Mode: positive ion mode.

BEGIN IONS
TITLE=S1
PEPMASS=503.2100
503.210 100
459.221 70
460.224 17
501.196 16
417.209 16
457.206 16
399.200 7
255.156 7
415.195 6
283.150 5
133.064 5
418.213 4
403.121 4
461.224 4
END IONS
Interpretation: Tentative composition C21H36NaO12+. Another ion of the same compound would help confirm this. RT 258 s.
Peak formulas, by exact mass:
  m/z 503.210 C21H36NaO12+ (precursor)
  m/z 459.221 C20H36NaO10+
  m/z 457.206 C20H34NaO10+
  m/z 417.209 C18H34NaO9+
  m/z 403.121 C15H24NaO11+
  m/z 283.150 C13H24NaO5+
  m/z 255.156 C12H24NaO4+
  m/z 133.064 C9H9O+

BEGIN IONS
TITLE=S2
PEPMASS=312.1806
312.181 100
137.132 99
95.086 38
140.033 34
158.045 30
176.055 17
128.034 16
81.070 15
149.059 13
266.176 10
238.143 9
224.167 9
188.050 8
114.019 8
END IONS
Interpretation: Ion C16H26NO5+, likely [M+H]+ of C16H25NO5; structure open. RT 260 s.
Peak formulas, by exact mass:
  m/z 312.181 C16H26NO5+ (precursor)
  m/z 266.176 C15H24NO3+
  m/z 238.143 C13H20NO3+
  m/z 176.055 C6H10NO5+
  m/z 158.045 C6H8NO4+
  m/z 149.059 C9H9O2+
  m/z 137.132 C10H17+
  m/z 128.034 C5H6NO3+
  m/z 114.019 C4H4NO3+
  m/z 95.086 C7H11+
  m/z 81.070 C6H9+

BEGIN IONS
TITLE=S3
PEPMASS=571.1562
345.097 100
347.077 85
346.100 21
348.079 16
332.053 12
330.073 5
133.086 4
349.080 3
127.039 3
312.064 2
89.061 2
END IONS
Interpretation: Candidate ion formulas, none certain: C27H27N2O12+ 0.34. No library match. RT 287 s.

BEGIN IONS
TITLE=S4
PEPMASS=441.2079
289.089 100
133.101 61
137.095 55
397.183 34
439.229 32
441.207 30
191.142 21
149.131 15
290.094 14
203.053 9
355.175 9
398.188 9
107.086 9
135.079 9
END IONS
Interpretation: By mass alone: 133.101 C10H13+, 107.086 C8H11+. No confident formula. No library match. RT 260 s.

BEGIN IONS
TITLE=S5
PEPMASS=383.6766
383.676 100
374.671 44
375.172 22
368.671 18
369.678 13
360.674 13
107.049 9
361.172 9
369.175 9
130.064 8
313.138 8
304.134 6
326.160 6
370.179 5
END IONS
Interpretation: By mass alone: 130.064 C9H8N+, 107.049 C7H7O+. No confident formula. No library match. RT 290 s.

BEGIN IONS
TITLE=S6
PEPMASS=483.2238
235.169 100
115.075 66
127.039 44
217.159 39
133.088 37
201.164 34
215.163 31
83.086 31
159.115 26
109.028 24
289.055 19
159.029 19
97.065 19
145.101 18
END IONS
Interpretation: By mass alone: 145.101 C11H13+, 127.039 C6H7O3+, 115.075 C6H11O2+, 109.028 C6H5O2+, 97.065 C6H9O+. Candidate ion formulas, none certain: C25H31N4O6+ 0.14. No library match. RT 270 s.

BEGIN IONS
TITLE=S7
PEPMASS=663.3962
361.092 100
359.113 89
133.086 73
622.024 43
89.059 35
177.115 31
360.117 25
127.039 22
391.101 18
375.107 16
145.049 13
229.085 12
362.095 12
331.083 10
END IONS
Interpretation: By mass alone: 127.039 C6H7O3+, 89.059 C4H9O2+. No confident formula. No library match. RT 275 s.

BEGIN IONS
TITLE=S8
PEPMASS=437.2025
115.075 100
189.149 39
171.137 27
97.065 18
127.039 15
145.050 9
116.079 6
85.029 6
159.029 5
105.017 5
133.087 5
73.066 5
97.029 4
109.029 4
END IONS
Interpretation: Ion C19H33O11+, likely [M+H]+ of C19H32O11; structure open. Another ion of the same compound would help confirm this. RT 293 s.
Peak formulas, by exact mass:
  m/z 189.149 C10H21O3+
  m/z 171.137 C10H19O2+
  m/z 159.029 C6H7O5+
  m/z 145.050 C6H9O4+
  m/z 133.087 C6H13O3+
  m/z 127.039 C6H7O3+
  m/z 115.075 C6H11O2+
  m/z 109.029 C6H5O2+
  m/z 97.065 C6H9O+
  m/z 97.029 C5H5O2+
  m/z 85.029 C4H5O2+

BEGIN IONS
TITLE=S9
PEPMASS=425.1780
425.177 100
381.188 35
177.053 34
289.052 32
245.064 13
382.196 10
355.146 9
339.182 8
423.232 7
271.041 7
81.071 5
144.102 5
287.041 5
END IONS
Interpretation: Ion C19H30NaO9+, likely [M+Na]+ of C19H30O9; structure open. A better scan would help confirm this. RT 304 s.
Peak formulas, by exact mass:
  m/z 425.177 C19H30NaO9+ (precursor)
  m/z 381.188 C18H30NaO7+
  m/z 339.182 C18H27O6+
  m/z 289.052 C9H14NaO9+
  m/z 245.064 C8H14NaO7+
Possible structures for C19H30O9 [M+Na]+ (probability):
  C=CC(C)(CCC=C(C)C)OC1OC(COC(=O)CC(=O)O)C(O)C(O)C1O: 0.28
  CC(C)=CCCC(C)=CCOC1OC(COC(=O)CC(=O)O)C(O)C(O)C1O: 0.18
  other: 0.54

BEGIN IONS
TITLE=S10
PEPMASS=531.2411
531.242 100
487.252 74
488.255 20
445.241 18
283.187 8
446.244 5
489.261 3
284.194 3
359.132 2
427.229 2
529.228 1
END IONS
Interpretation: Losses from the precursor: CO2 to 487.252, C3H2O3 to 445.241. No confident formula. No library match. RT 288 s.

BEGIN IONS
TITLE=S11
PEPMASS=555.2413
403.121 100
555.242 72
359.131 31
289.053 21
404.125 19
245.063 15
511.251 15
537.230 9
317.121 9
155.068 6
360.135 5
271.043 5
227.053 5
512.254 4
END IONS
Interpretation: Tentative composition C25H40NaO12+. Another ion of the same compound would help confirm this. RT 300 s.
Peak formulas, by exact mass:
  m/z 555.242 C25H40NaO12+ (precursor)
  m/z 537.230 C25H38NaO11+
  m/z 511.251 C24H40NaO10+
  m/z 403.121 C15H24NaO11+
  m/z 359.131 C14H24NaO9+
  m/z 317.121 C12H22NaO8+
  m/z 289.053 C9H14NaO9+
  m/z 271.043 C9H12NaO8+
  m/z 245.063 C8H14NaO7+
  m/z 227.053 C8H12NaO6+
  m/z 155.068 C6H12NaO3+

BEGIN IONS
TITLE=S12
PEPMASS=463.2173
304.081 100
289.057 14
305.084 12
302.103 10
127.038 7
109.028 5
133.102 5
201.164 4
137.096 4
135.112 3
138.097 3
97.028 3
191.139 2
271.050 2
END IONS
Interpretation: Tentative composition C21H35O11+. Another ion of the same compound would help confirm this. RT 260 s.

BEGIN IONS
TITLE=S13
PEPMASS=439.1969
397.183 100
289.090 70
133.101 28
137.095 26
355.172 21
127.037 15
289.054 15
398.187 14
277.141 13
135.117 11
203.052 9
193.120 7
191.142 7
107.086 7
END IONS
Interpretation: By mass alone: 135.117 C10H15+, 133.101 C10H13+, 107.086 C8H11+. No confident formula. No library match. RT 262 s.

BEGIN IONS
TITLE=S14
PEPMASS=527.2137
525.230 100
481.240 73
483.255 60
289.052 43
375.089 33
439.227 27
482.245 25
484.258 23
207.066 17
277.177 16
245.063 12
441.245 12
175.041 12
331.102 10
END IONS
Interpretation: No confident formula. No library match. RT 276 s.

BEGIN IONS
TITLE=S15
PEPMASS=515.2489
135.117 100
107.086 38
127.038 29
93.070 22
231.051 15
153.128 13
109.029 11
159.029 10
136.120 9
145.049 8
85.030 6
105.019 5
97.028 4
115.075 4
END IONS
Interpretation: Candidate ion formulas, none certain: C25H39O11+ 0.88. Under C25H39O11+: peaks explained: 231.051 C9H11O7+, 159.029 C6H7O5+, 153.128 C10H17O+, 145.049 C6H9O4+, 135.117 C10H15+, 127.038 C6H7O3+, 115.075 C6H11O2+, 109.029 C6H5O2+, 107.086 C8H11+, 105.019 C3H5O4+, 97.028 C5H5O2+, 93.070 C7H9+. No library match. RT 301 s.

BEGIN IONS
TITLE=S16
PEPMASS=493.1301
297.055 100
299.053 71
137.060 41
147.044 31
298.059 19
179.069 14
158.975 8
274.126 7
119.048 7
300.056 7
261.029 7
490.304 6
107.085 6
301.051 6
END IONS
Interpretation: By mass alone: 137.060 C8H9O2+, 107.085 C8H11+. No confident formula. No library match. RT 302 s.

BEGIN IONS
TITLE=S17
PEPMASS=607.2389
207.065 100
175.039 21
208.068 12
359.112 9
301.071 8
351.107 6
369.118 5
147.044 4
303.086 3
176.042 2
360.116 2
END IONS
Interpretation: Ion C30H39O13+, likely [M+H]+ of C30H38O13; structure open. RT 266 s.
Peak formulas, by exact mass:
  m/z 369.118 C17H21O9+
  m/z 359.112 C19H19O7+
  m/z 351.107 C17H19O8+
  m/z 301.071 C16H13O6+
  m/z 207.065 C11H11O4+
  m/z 175.039 C10H7O3+

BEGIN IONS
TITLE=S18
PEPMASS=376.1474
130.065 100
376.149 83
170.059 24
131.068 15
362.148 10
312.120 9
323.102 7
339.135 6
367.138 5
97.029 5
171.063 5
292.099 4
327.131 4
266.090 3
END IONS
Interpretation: By mass alone: 130.065 C9H8N+, 97.029 C5H5O2+. No confident formula. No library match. RT 290 s.

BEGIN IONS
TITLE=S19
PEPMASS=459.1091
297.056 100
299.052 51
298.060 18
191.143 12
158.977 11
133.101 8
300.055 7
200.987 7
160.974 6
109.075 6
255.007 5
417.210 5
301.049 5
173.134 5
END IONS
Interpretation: Losses from the precursor: C6H10O5 to 297.056. By mass alone: 133.101 C10H13+. No confident formula. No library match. RT 271 s.

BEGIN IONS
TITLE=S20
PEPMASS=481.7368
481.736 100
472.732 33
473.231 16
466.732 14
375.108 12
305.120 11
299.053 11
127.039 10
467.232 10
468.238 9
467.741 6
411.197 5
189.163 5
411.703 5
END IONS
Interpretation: By mass alone: 127.039 C6H7O3+. No confident formula. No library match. RT 307 s.

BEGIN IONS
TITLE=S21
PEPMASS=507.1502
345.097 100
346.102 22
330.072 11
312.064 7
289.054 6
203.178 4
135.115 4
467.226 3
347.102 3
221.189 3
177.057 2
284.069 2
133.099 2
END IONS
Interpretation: [M+H]+ of C24H26O12; a weak lead is COc1cc(-c2cc(=O)c3c(O)c(OC)c(OC)cc3o2)ccc1OC1OC(CO)C(O)C(O)C1O or something close to it. RT 274 s.
Peak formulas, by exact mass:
  m/z 345.097 C18H17O7+
  m/z 330.072 C17H14O7+•

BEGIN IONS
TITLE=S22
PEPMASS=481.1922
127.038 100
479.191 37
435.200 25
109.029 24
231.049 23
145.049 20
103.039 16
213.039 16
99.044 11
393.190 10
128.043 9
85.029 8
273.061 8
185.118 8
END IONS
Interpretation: Tentative composition C20H33O13+. RT 254 s.
Peak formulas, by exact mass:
  m/z 273.061 C11H13O8+
  m/z 231.049 C9H11O7+
  m/z 213.039 C9H9O6+
  m/z 145.049 C6H9O4+
  m/z 127.038 C6H7O3+
  m/z 109.029 C6H5O2+
  m/z 103.039 C4H7O3+
  m/z 99.044 C5H7O2+
  m/z 85.029 C4H5O2+

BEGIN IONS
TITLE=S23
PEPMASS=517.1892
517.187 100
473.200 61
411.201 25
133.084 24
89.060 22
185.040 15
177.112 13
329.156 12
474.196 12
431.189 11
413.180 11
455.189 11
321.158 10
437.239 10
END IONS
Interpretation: The ion is C21H34NaO13+. Another ion of the same compound would help confirm this. RT 281 s.

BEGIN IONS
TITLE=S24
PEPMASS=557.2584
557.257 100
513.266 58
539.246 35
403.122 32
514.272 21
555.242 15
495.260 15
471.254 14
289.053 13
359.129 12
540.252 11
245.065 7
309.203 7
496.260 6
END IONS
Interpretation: Losses from the precursor: H2O to 539.246. No confident formula. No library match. RT 309 s.

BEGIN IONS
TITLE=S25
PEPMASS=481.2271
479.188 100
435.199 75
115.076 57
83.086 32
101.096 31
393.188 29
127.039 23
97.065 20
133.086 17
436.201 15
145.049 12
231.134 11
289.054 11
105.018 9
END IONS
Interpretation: Ion C21H37O12+, likely [M+H]+ of C21H36O12; structure open. RT 259 s.

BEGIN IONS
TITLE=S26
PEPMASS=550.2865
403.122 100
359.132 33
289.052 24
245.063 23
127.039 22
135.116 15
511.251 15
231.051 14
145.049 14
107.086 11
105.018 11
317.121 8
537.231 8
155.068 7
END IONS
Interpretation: Tentative composition C25H44NO12+. RT 301 s.

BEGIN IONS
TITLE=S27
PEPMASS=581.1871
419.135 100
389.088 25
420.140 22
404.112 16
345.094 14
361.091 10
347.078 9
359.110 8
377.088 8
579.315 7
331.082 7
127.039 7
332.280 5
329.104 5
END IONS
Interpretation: Ion C27H33O14+, likely [M+H]+ of C27H32O14; structure open. RT 274 s.
Peak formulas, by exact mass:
  m/z 419.135 C21H23O9+
  m/z 404.112 C20H20O9+•
  m/z 389.088 C19H17O9+
  m/z 377.088 C18H17O9+
  m/z 361.091 C18H17O8+
  m/z 331.082 C17H15O7+
  m/z 127.039 C6H7O3+

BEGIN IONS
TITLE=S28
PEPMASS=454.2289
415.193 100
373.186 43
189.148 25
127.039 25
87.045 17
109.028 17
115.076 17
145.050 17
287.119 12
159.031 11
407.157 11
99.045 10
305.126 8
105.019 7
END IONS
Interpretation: By mass alone: 127.039 C6H7O3+, 115.076 C6H11O2+. No confident formula. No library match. RT 299 s.

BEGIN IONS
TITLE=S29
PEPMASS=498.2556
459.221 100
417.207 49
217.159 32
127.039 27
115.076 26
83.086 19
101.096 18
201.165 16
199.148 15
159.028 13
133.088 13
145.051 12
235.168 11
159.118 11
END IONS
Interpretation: By mass alone: 127.039 C6H7O3+, 115.076 C6H11O2+, 101.096 C6H13O+, 83.086 C6H11+. No confident formula. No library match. RT 269 s.

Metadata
Source given for the study: food metagenome
Instrument: maXis
Preparation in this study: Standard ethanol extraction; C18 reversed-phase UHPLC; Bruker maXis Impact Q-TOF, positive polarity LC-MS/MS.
Material: orange
Extract: ethanol
Method: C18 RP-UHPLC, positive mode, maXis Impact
Title: GFOP - Food - Plate12 fruit vegetable
Tags: Global FoodOmics, food, fruit, vegetable, GFOP, metabolome
